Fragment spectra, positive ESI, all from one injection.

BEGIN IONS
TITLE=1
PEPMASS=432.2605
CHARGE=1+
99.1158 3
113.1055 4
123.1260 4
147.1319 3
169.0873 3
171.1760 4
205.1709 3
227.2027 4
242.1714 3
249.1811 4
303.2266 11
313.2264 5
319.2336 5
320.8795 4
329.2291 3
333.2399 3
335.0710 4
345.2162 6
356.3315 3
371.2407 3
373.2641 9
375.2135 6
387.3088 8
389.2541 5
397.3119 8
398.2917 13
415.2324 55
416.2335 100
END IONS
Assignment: Best ion formula, uncertain: C21H38NO8+. A better scan would help confirm this. Some main peaks are unassigned, so the spectrum may be mixed. RT 0.8 min.

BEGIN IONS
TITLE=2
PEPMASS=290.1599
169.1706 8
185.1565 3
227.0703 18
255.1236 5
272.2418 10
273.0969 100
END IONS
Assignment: The ion is C13H24NO6+. A better scan would help confirm this. Some main peaks are unassigned, so the spectrum may be mixed. RT 0.5 min.

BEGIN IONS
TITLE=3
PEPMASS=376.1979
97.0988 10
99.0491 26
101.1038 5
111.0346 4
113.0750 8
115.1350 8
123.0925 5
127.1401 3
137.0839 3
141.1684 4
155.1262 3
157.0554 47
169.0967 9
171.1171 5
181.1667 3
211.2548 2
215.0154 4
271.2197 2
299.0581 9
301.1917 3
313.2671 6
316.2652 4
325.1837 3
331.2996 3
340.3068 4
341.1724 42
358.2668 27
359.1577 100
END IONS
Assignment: Best ion formula, uncertain: C17H30NO8+. A better scan would help confirm this. RT 0.1 min.

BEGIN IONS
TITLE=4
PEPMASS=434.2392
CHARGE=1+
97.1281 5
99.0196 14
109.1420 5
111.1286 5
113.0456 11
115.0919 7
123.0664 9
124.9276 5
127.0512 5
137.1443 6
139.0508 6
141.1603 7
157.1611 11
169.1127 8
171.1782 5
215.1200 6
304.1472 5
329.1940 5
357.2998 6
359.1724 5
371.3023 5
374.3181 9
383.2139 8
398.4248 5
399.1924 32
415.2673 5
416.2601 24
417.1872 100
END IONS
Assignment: Best ion formula, uncertain: C20H36NO9+. A better scan would help confirm this. RT 0.4 min.

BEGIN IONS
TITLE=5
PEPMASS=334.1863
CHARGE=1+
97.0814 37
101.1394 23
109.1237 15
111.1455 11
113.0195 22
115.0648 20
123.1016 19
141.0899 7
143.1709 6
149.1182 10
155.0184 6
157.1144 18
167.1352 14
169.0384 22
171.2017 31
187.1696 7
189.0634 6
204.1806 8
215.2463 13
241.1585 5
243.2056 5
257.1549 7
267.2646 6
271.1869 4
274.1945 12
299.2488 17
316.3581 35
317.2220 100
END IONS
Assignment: Best ion formula, uncertain: C15H28NO7+. A better scan would help confirm this. Some main peaks are unassigned, so the spectrum may be mixed. RT 0.5 min.

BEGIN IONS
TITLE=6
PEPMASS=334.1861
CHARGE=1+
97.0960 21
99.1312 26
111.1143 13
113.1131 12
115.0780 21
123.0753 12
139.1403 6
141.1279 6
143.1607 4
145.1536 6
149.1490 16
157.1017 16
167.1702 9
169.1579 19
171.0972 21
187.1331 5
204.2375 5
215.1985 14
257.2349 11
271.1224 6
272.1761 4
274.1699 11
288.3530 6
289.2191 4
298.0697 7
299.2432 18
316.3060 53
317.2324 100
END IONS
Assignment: Low-mass fragments fit 141.1279 C9H17O+. RT 0.9 min.

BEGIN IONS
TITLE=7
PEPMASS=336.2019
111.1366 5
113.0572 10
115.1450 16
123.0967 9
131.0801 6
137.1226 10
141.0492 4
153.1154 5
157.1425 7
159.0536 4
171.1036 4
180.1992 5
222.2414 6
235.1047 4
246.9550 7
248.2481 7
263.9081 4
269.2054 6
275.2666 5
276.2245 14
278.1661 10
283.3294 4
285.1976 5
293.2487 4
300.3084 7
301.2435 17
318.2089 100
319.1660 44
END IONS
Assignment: Best ion formula, uncertain: C15H30NO7+. This ion alone may not settle the call. RT 0.1 min.

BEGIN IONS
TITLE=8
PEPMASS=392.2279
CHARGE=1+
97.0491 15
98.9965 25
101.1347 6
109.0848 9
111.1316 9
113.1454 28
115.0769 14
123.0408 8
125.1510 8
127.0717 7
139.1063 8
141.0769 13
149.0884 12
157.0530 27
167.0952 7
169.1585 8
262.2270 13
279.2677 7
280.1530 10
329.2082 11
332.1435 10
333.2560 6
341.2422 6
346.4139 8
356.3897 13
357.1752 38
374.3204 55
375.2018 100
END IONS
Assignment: Mass differences fit NH3 to 375.2018. Low-mass fragments fit 141.0769 C5H9N4O+. RT 1.0 min.

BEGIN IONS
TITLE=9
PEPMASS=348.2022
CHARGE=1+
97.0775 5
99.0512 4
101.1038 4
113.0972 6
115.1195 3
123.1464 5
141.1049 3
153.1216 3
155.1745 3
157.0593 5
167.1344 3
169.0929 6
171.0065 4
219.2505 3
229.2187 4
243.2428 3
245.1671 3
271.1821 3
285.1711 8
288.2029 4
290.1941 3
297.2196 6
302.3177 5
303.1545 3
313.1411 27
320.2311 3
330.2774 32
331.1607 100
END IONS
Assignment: Best ion formula, uncertain: C16H30NO7+. A better scan would help confirm this. RT 0.3 min.

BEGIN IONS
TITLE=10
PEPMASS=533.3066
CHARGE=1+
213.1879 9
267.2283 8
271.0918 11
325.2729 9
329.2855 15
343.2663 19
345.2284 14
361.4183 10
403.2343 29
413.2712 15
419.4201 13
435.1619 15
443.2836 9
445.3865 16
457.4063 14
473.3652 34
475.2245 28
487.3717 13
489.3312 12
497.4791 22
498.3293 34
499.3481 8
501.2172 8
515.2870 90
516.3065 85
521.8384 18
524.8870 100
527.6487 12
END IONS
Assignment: Best ion formula, uncertain: C28H46NaO8+. A better scan would help confirm this. RT 0.9 min.

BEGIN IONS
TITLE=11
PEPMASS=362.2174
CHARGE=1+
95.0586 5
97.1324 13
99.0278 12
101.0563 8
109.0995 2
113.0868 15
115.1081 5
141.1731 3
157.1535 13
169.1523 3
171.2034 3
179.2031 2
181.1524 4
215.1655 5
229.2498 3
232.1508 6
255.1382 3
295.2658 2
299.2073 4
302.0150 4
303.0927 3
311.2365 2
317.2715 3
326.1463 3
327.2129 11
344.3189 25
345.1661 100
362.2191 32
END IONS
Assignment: The ion is C17H32NO7+. A better scan would help confirm this. Some main peaks are unassigned, so the spectrum may be mixed. RT 0.9 min.

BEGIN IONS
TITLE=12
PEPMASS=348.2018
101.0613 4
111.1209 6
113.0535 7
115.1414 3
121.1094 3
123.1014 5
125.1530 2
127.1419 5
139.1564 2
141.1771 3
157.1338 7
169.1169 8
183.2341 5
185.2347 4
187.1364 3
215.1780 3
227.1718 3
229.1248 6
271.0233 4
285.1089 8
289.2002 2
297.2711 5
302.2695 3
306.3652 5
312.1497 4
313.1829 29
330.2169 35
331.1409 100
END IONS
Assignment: Best ion formula, uncertain: C16H30NO7+. A better scan would help confirm this. Some main peaks are unassigned, so the spectrum may be mixed. RT 1.5 min.

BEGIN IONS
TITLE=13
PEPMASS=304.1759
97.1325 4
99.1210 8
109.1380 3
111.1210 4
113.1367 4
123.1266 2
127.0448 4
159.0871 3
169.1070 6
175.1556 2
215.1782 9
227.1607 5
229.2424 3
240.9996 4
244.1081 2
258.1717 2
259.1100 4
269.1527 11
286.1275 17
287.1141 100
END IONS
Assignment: Best ion formula, uncertain: C14H26NO6+. A better scan would help confirm this. Some main peaks are unassigned, so the spectrum may be mixed. RT 1.2 min.

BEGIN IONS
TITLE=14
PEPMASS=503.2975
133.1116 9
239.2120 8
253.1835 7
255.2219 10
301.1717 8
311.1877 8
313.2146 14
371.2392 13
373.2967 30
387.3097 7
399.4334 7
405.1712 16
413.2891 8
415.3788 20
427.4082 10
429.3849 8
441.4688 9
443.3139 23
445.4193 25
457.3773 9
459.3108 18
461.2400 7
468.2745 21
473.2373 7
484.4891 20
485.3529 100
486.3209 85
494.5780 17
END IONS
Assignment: Best ion formula, uncertain: C27H44NaO7+. A better scan would help confirm this. RT 0.9 min.

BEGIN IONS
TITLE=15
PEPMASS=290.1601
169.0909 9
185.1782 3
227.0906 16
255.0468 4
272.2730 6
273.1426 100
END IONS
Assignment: The ion is C13H24NO6+. A better scan would help confirm this. Some main peaks are unassigned, so the spectrum may be mixed. RT 1.3 min.

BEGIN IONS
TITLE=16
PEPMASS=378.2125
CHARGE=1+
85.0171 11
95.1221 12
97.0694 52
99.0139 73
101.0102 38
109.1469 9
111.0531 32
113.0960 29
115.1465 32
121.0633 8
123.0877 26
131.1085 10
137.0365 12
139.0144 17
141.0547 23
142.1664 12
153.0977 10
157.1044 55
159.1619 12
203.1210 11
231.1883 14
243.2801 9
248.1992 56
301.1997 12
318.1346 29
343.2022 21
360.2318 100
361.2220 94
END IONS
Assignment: Best ion formula, uncertain: C17H32NO8+. A better scan would help confirm this. RT 1.2 min.

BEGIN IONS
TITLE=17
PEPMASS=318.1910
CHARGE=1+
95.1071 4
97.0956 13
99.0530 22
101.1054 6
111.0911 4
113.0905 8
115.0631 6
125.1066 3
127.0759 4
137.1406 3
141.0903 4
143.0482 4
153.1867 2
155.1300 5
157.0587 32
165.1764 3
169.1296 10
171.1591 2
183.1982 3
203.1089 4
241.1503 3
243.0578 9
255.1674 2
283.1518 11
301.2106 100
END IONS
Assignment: The ion is C15H28NO6+. A better scan would help confirm this. Some main peaks are unassigned, so the spectrum may be mixed. RT 0.9 min.

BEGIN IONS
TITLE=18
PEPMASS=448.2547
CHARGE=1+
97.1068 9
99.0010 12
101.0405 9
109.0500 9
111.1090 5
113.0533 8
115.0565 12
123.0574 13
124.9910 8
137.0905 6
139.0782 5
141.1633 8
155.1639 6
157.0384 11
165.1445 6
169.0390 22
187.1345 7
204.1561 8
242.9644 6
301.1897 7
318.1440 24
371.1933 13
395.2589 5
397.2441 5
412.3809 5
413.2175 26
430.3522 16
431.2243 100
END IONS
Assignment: Mass differences fit H2O + NH3 to 413.2175. Low-mass fragments fit 141.1633 C10H21+, 109.0500 C3H9O4+. RT 0.8 min.

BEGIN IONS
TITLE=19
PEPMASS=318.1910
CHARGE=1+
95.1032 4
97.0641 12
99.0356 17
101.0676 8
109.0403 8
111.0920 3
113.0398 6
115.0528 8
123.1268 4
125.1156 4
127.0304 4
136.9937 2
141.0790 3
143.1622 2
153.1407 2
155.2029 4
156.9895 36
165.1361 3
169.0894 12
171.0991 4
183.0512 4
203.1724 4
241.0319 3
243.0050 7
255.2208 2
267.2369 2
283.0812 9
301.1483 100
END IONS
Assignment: The ion is C15H28NO6+. A better scan would help confirm this. Some main peaks are unassigned, so the spectrum may be mixed. RT 0.1 min.

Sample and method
Organism: Homo sapiens
MS platform: LTQ Velos ETD
Study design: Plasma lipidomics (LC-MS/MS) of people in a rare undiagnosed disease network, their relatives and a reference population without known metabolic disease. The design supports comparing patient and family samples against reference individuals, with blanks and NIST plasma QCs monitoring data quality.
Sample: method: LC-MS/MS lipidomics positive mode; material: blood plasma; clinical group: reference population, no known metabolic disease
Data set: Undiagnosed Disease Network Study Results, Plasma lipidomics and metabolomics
